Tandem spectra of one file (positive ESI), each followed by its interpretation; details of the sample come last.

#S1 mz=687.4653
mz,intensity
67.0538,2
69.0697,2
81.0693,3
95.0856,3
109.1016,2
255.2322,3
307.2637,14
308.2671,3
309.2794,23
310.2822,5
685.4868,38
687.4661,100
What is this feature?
Fragments with one fitting formula: 95.0856 C7H11+, 81.0693 C6H9+, 69.0697 C5H9+, 67.0538 C5H7+. Formula: undetermined. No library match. Retention time: 1500 s.

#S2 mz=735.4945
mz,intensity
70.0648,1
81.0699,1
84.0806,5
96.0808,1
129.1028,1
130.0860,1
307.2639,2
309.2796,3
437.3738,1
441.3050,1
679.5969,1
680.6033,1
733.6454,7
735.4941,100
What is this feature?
Fragments with one fitting formula: 129.1028 C6H13N2O+, 96.0808 C6H10N+, 84.0806 C5H10N+, 81.0699 C6H9+, 70.0648 C4H8N+. Formula: undetermined. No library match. Retention time: 1520 s.

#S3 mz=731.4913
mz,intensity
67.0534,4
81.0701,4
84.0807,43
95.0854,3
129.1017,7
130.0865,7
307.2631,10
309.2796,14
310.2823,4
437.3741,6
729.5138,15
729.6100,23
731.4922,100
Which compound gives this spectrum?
Fragments with one fitting formula: 95.0854 C7H11+, 84.0807 C5H10N+, 81.0701 C6H9+. Formula: undetermined. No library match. Retention time: 1522 s.

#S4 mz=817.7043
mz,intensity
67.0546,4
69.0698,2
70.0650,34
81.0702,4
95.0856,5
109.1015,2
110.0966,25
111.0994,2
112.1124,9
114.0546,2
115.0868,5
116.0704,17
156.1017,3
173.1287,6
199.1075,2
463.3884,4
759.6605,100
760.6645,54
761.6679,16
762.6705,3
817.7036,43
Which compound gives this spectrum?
Fragments with one fitting formula: 116.0704 C5H10NO2+, 112.1124 C7H14N+, 110.0966 C7H12N+, 95.0856 C7H11+, 70.0650 C4H8N+. Formula: undetermined. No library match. Retention time: 1522 s.

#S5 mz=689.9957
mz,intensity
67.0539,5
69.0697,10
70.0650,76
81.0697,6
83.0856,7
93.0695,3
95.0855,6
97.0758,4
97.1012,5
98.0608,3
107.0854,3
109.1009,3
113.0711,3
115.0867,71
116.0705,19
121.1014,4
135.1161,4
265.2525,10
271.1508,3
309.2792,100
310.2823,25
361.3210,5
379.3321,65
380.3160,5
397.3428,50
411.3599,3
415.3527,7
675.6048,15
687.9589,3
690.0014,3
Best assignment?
Fragments with one fitting formula: 116.0705 C5H10NO2+, 115.0867 C5H11N2O+, 97.1012 C7H13+, 95.0855 C7H11+, 83.0856 C6H11+, 81.0697 C6H9+, 70.0650 C4H8N+, 69.0697 C5H9+. Formula: undetermined. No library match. Retention time: 1574 s.

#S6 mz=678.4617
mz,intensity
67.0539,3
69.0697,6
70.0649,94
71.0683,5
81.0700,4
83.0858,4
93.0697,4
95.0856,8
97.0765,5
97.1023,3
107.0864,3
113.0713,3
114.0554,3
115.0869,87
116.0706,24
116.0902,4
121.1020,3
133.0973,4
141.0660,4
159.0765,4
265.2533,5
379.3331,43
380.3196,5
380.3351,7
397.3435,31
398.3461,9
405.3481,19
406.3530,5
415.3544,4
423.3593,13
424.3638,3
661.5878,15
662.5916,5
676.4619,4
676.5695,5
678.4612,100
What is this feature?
Fragments with one fitting formula: 116.0706 C5H10NO2+, 115.0869 C5H11N2O+, 97.0765 C5H9N2+, 95.0856 C7H11+, 70.0649 C4H8N+, 69.0697 C5H9+. Formula: undetermined. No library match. Retention time: 1500 s.

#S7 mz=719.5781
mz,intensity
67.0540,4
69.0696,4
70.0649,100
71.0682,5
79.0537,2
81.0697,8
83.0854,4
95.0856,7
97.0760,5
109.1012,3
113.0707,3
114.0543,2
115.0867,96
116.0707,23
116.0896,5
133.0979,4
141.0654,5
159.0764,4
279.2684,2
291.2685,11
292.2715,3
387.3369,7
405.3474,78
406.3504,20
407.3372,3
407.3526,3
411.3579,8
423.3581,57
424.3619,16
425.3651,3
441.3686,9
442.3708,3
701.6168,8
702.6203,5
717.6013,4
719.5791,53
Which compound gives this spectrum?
Fragments with one fitting formula: 116.0707 C5H10NO2+, 115.0867 C5H11N2O+, 95.0856 C7H11+, 81.0697 C6H9+, 70.0649 C4H8N+. Formula: undetermined. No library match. Retention time: 1579 s.

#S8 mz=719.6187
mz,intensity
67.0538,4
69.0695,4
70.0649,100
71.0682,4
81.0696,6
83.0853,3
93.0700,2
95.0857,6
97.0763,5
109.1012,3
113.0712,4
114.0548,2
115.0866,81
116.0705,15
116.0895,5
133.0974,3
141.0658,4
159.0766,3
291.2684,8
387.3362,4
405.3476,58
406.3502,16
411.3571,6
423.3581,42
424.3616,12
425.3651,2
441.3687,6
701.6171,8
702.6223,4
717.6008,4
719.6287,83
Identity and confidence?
Fragments with one fitting formula: 116.0705 C5H10NO2+, 115.0866 C5H11N2O+, 97.0763 C5H9N2+, 95.0857 C7H11+, 81.0696 C6H9+, 70.0649 C4H8N+. Formula: undetermined. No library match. Retention time: 1594 s.

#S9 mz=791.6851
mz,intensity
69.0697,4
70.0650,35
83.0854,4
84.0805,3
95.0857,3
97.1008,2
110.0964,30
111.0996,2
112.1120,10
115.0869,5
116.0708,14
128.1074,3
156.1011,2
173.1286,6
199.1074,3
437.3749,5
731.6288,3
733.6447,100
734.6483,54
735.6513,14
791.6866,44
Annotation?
Fragments with one fitting formula: 116.0708 C5H10NO2+, 115.0869 C5H11N2O+, 112.1120 C7H14N+, 110.0964 C7H12N+, 70.0650 C4H8N+. Formula: undetermined. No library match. Retention time: 1527 s.

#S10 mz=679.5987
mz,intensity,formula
67.0543,3,
69.0697,6,C5H9+
70.0650,100,C4H8N+
71.0684,6,
81.0697,5,C6H9+
83.0854,4,
95.0850,3,
97.0761,6,C5H9N2+
98.0608,3,
113.0713,2,
115.0868,82,C5H11N2O+
116.0709,18,C5H10NO2+
116.0903,5,
121.1011,2,
133.0983,3,
141.0666,4,
159.0767,2,
265.2527,8,C18H33O+
266.2565,2,
291.2696,4,C20H35O+
361.3222,5,C23H41N2O+
379.3322,49,C23H43N2O2+
380.3175,7,C23H42NO3+
380.3347,10,
387.3378,2,
397.3432,42,C23H45N2O3+
398.3464,9,
405.3479,23,C25H45N2O2+
406.3515,6,
415.3540,5,C23H47N2O4+
423.3583,18,C25H47N2O3+
424.3618,5,
441.3685,3,
661.5882,10,C41H77N2O4+ (loss of H2O)
662.5901,4,
679.5975,89,precursor
Which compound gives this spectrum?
C41H79N2O5+; most likely C41H78N2O5 as [M+H]+. No structure assigned. This scan alone may not settle the call. (p = 0.70). Retention time: 1519 s.
Candidates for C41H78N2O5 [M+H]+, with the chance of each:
- CCCCCCCCC=CCCCCCCCC(=O)OC(CCCCCCCCC)CCCCCCCC(=O)NC(CCCN)C(=O)O (0.07)
- CCCCCCCCC=CCCCCCCCC(=O)OC(CCCCCCCCCCCCCCC)CC(=O)NC(CCCN)C(=O)O (in silico) (0.04)
- something else (0.89)

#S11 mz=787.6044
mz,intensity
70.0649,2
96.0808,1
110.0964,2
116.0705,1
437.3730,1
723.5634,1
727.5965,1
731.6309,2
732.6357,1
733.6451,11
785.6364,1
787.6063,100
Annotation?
Fragments with one fitting formula: 116.0705 C5H10NO2+, 110.0964 C7H12N+, 96.0808 C6H10N+, 70.0649 C4H8N+. Formula: undetermined. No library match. Retention time: 1496 s.

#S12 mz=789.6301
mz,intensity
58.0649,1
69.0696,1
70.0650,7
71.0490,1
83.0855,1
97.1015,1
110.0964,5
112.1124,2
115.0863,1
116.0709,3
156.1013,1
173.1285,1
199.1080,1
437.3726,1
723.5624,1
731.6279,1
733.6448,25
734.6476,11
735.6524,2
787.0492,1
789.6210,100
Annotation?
Fragments with one fitting formula: 116.0709 C5H10NO2+, 112.1124 C7H14N+, 110.0964 C7H12N+, 70.0650 C4H8N+. Formula: undetermined. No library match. Retention time: 1570 s.

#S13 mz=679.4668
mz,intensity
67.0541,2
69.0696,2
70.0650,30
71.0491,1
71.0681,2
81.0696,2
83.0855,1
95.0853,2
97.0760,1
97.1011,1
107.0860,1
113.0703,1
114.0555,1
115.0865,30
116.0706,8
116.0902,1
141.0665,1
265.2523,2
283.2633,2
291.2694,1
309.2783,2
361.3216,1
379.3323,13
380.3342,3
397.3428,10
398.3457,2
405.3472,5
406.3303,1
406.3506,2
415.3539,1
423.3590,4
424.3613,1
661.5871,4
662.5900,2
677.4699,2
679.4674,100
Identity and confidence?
Fragments with one fitting formula: 116.0706 C5H10NO2+, 115.0865 C5H11N2O+, 95.0853 C7H11+, 81.0696 C6H9+, 70.0650 C4H8N+, 69.0696 C5H9+, 67.0541 C5H7+. Formula: undetermined. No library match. Retention time: 1571 s.

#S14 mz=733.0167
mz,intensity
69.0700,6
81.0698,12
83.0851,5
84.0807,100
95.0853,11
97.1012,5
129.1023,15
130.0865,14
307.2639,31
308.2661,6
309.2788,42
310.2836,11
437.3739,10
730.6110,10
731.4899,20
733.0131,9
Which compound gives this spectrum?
Fragments with one fitting formula: 97.1012 C7H13+, 95.0853 C7H11+, 84.0807 C5H10N+, 83.0851 C6H11+, 81.0698 C6H9+, 69.0700 C5H9+. Formula: undetermined. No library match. Retention time: 1518 s.

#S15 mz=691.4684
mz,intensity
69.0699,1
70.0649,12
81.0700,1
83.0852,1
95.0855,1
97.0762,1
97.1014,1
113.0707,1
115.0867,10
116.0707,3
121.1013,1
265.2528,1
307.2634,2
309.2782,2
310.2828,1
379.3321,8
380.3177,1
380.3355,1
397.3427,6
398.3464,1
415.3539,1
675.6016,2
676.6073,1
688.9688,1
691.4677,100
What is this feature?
Fragments with one fitting formula: 116.0707 C5H10NO2+, 115.0867 C5H11N2O+, 113.0707 C5H9N2O+, 97.0762 C5H9N2+, 95.0855 C7H11+, 83.0852 C6H11+, 81.0700 C6H9+, 70.0649 C4H8N+, 69.0699 C5H9+. Formula: undetermined. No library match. Retention time: 1500 s.

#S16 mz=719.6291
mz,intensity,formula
67.0544,4,C5H7+
69.0700,5,C5H9+
70.0651,100,C4H8N+
71.0682,4,
79.0543,3,
81.0696,8,C6H9+
83.0852,4,C6H11+
93.0703,3,
95.0860,7,C7H11+
97.0763,5,C5H9N2+
97.1015,3,
109.1018,4,
113.0712,4,
114.0549,3,
115.0869,87,C5H11N2O+
116.0710,23,C5H10NO2+
116.0899,6,
133.0976,3,
141.0663,4,C6H9N2O2+
159.0776,4,
291.2688,12,C20H35O+
387.3377,6,C25H43N2O+
405.3487,70,C25H45N2O2+
406.3517,21,
407.3350,3,
407.3564,4,
411.3590,5,C24H47N2O3+
423.3592,50,C25H47N2O3+
424.3618,15,
425.3654,3,
441.3699,8,C25H49N2O4+
442.3731,3,
701.6185,9,C44H81N2O4+ (loss of H2O)
702.6252,4,
717.6030,3,
719.6304,100,precursor
What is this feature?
C44H83N2O5+; most likely C44H82N2O5 as [M+H]+. No structure assigned. Class: Carboxylic acids and derivatives. (p = 0.96). Retention time: 1521 s.
Candidates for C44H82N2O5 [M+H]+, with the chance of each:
- CCCCCCCCC=CC(CCCCCCCCC(=O)NC(CCCN)C(=O)O)OC(=O)CCCCCCCC=CCCCCCCCCC (0.13)
- CCCCCCCCC=CCCCCCCCC(CC(=O)NC(CCCN)C(=O)O)OC(=O)CCCCCCCC=CCCCCCCCCC (in silico) (0.06)
- something else (0.81)

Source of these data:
Listed for the study as a whole: Alphaproteobacteria, Gammaproteobacteria, Epsilonproteobacteria, Rubrobacteridae
Mass spectrometer: maXis
Extract: acetone extract of biomass
Material: bacterial cells
Method: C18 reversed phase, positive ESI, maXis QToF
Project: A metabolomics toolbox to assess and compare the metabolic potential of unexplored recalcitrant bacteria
Keywords: recalcitrant bacteria, marine bacteria, soil bacteria, novel bacteria species
Accession: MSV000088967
